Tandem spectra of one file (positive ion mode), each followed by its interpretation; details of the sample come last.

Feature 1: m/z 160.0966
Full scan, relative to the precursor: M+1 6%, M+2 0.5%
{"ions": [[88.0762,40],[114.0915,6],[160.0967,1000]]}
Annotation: C7H14NO3+; most likely C7H13NO3 as [M+H]+. No structure assigned. A better scan would help confirm this. Observed at 8.9 min. Energy setting: 35.
Fragment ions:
- 88.0762 C4H10NO+ (loss of C3H4O2)
- 114.0915 C6H12NO+ (loss of CH2O2)
- 160.0967 C7H14NO3+ precursor
Chance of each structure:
- Betonicine, C[N+]1(C)CC(O)CC1C(=O)[O-] as [M+H]+ 0.32
- 4-hydroxy-1,1-dimethyl-3-pyrrolidin-1-iumcarboxylic acid, C[N+]1(C)CC(O)C(C(=O)O)C1 as [M]+ 0.06
- 2-hydroxy-1-morpholin-4-ylpropan-1-one, CC(O)C(=O)N1CCOCC1 as [M+H]+ 0.05
- something else 0.57

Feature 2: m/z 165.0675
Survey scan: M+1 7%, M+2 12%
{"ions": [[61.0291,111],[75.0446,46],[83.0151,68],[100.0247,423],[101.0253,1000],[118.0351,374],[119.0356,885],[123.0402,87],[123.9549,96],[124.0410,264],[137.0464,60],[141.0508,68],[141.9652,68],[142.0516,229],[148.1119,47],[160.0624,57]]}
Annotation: No confident match or formula. Observed at 8.8 min. Energy setting: 35.

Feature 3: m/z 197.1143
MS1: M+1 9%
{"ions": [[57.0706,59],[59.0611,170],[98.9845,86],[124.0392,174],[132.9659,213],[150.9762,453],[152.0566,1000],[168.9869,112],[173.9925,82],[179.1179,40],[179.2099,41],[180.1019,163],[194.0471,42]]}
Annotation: Mass differences fit C2H7N to 152.0566. Small ions: 124.0392 C6H6NO2+. Observed at 8.9 min. Energy setting: 35.

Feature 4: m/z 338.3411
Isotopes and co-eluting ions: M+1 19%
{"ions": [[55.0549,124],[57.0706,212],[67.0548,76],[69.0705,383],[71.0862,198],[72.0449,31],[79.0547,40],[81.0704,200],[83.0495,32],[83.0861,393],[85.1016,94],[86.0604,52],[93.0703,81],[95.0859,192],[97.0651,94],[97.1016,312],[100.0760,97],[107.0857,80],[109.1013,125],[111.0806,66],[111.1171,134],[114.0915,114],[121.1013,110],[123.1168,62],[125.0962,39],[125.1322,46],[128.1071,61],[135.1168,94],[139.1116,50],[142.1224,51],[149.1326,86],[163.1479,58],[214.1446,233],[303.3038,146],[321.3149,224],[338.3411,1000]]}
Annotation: Probably FA 22:1 amide, C22H43NO, as [M+H]+. Observed at 9.1 min. Energy setting: 35.
Fragment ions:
- 55.0549 C4H7+
- 57.0706 C4H9+
- 67.0548 C5H7+
- 69.0705 C5H9+
- 71.0862 C5H11+
- 72.0449 C3H6NO+
- 79.0547 C6H7+
- 81.0704 C6H9+
- 83.0495 C5H7O+
- 83.0861 C6H11+
- 85.1016 C6H13+
- 86.0604 C4H8NO+
- 93.0703 C7H9+
- 95.0859 C7H11+
- 97.0651 C6H9O+
- 97.1016 C7H13+
- 100.0760 C5H10NO+
- 107.0857 C8H11+
- 109.1013 C8H13+
- 111.0806 C7H11O+
- 111.1171 C8H15+
- 114.0915 C6H12NO+
- 121.1013 C9H13+
- 123.1168 C9H15+
- 125.0962 C8H13O+
- 125.1322 C9H17+
- 128.1071 C7H14NO+
- 135.1168 C10H15+
- 139.1116 C9H15O+ (loss of C13H29N)
- 142.1224 C8H16NO+ (loss of C14H28)
- 149.1326 C11H17+ (loss of C11H27NO)
- 163.1479 C12H19+ (loss of C10H25NO)
- 321.3149 C22H41O+ (loss of NH3)
- 338.3411 C22H44NO+ precursor

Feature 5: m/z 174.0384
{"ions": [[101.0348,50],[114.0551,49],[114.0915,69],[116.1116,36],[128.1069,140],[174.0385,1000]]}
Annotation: Composition C5H5N5NaO+; not identified further. This ion alone may not settle the call. The spectrum may be mixed. Observed at 8.9 min. Energy setting: 35.

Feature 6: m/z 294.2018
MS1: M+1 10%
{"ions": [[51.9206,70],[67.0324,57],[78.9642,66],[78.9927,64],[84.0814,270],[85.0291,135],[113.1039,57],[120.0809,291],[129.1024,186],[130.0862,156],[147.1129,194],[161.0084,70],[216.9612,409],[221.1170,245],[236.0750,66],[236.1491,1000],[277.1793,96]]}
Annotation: Small ions: 147.1129 C6H15N2O2+, 130.0862 C6H12NO2+, 129.1024 C6H13N2O+, 120.0809 C8H10N+, 84.0814 C5H10N+. Commonly read as 120.0809 (phenylalanine immonium), 84.0814 (lysine or pipecolate immonium), though other structures fit. Observed at 8.9 min. Energy setting: 35.

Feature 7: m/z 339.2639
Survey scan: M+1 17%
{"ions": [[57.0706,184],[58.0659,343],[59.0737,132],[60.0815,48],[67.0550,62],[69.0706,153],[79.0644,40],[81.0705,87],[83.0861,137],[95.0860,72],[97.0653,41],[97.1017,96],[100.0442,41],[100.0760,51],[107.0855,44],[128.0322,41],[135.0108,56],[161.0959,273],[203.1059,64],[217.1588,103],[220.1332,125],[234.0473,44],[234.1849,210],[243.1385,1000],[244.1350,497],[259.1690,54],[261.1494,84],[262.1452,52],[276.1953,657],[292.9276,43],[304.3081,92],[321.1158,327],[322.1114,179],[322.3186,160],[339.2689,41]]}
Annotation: Small ions: 161.0959 C11H13O+, 100.0760 C5H10NO+, 97.1017 C7H13+, 95.0860 C7H11+, 83.0861 C6H11+. Observed at 8.9 min. Energy setting: 35.

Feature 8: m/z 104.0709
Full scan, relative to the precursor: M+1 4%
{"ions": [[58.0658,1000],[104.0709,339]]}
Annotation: Tentatively 3-aminoisobutanoic acid, CC(CN)C(=O)O or a related isomer (C4H9NO2, [M+H]+). Observed at 8.8 min. Energy setting: 35.
Fragment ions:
- 58.0658 C3H8N+ (loss of CH2O2)
- 104.0709 C4H10NO2+ precursor
Chance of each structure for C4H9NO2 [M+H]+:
- 3-aminoisobutanoic acid, CC(CN)C(=O)O 0.18
- something else 0.82

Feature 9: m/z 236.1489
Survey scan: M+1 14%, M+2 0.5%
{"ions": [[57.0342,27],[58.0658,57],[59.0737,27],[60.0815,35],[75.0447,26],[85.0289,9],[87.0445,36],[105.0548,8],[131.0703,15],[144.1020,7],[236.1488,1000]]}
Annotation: [M+H]+ of C10H21NO5, probably C[N+](C)(C)C(CCOCC(O)CO)C(=O)[O-]. Class: Carboxylic acids and derivatives. Observed at 8.9 min. Energy setting: 35.
Fragment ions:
- 57.0342 C3H5O+ (loss of C7H17NO4)
- 58.0658 C3H8N+ (loss of C7H14O5)
- 60.0815 C3H10N+ protonated trimethylamine
- 75.0447 C3H7O2+ (loss of C7H15NO3)
- 85.0289 C4H5O2+ (loss of C6H17NO3)
- 87.0445 C4H7O2+ (loss of C6H15NO3)
- 105.0548 C4H9O3+ from *COCC(O)CO
- 131.0703 C6H11O3+ (loss of C4H11NO2)
- 144.1020 C7H14NO2+ from *CCC(C(=O)[O-])[N+](C)(C)C
- 236.1488 C10H22NO5+ precursor
Chance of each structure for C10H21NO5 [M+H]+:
- C[N+](C)(C)C(CCOCC(O)CO)C(=O)[O-] 0.76
- something else 0.24

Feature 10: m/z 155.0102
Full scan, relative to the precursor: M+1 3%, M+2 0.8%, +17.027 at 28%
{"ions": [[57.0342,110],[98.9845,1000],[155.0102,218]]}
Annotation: Composition C3H8O5P+; not identified further. Observed at 9.0 min. Energy setting: 35.
Fragment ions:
- 57.0342 C3H5O+ (loss of H3PO4)
- 98.9845 H4O4P+ (loss of C3H4O)
- 155.0102 C3H8O5P+ precursor
Chance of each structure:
- Glycerol 3-phosphate, O=P(O)(O)OCC(O)CO as [M+H-H2O]+ 0.30
- glycerol 1,2-cyclic phosphate, O=P1(O)OCC(CO)O1 as [M+H]+ 0.04
- something else 0.66

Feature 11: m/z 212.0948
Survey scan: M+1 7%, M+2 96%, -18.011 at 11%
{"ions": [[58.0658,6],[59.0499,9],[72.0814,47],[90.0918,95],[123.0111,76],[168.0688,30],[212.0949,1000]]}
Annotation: Composition C7H18NO4S+; not identified further. Class: Organic sulfonic acids and derivatives. Observed at 8.9 min. Energy setting: 35.
Fragment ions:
- 58.0658 C3H8N+ (loss of C4H10O4S)
- 59.0499 C3H7O+ (loss of C4H11NO3S)
- 72.0814 C4H10N+ (loss of C3H8O4S)
- 90.0918 C4H12NO+ (loss of C3H6O3S)
- 123.0111 C3H7O3S+ (loss of C4H11NO)
- 168.0688 C5H14NO3S+ (loss of C2H4O)
- 212.0949 C7H18NO4S+ precursor
Chance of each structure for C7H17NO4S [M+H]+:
- C[N+](C)(CCO)CCCS(=O)(=O)[O-] 0.30
- something else 0.70

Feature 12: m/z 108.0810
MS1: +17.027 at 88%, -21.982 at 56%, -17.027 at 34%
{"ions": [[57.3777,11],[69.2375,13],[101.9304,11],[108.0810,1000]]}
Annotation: Best ion formula, uncertain: C7H10N+. A better scan would help confirm this. Observed at 9.0 min. Energy setting: 35.

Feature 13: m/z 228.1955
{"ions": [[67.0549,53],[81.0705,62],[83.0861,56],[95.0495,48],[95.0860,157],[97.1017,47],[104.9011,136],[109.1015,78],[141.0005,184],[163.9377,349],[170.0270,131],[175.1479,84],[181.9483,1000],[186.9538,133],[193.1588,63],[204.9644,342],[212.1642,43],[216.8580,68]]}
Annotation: Best ion formula, uncertain: C13H26NO2+. Some main peaks are unassigned, so the spectrum may be mixed. The spectrum may be mixed. Observed at 8.8 min. Energy setting: 35.

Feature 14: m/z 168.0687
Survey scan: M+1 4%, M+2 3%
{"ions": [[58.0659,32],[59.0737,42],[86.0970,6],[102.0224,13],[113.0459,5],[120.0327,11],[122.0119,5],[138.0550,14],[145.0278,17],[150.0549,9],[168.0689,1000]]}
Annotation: [M+H]+ of C5H13NO3S; best candidate, uncertain: trimethyl(2-sulfoethyl)azanium, C[N+](C)(C)CCS(=O)(=O)[O-]. Observed at 8.8 min. Energy setting: 35.
Fragment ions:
- 58.0659 C3H8N+ (loss of C2H6O3S)
- 86.0970 C5H12N+ (loss of H2O3S)
- 168.0689 C5H14NO3S+ precursor
Chance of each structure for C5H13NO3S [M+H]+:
- trimethyl(2-sulfoethyl)azanium, C[N+](C)(C)CCS(=O)(=O)[O-] 0.59
- something else 0.41

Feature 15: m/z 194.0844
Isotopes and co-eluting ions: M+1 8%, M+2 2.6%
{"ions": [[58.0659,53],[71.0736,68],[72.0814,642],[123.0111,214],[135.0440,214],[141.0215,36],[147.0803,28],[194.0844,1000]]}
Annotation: Best ion formula, uncertain: C7H16NO3S+. Observed at 9.0 min. Energy setting: 35.
Fragment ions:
- 58.0659 C3H8N+ (loss of C4H8O3S)
- 72.0814 C4H10N+ (loss of C3H6O3S)
- 123.0111 C3H7O3S+ (loss of C4H9N)
- 194.0844 C7H16NO3S+ precursor

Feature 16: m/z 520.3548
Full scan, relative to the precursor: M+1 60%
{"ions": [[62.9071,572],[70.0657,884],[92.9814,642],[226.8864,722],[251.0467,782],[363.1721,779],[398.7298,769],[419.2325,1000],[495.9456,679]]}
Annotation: Best ion formula, uncertain: C30H51NO4P+. A better scan would help confirm this. Observed at 9.1 min. Energy setting: 35.

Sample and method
MS platform: Q Exactive
Latitude and longitude as deposited: 48.15 N, 123.01 W
Time: 96 hours
Dose: 90 nM
Setting: Puget Sound seawater, 8 m depth, summer
Material: marine particulate matter on filter
Treatment: 13C7,15N-labelled homarine
Method: HILIC positive mode DDA
Dataset: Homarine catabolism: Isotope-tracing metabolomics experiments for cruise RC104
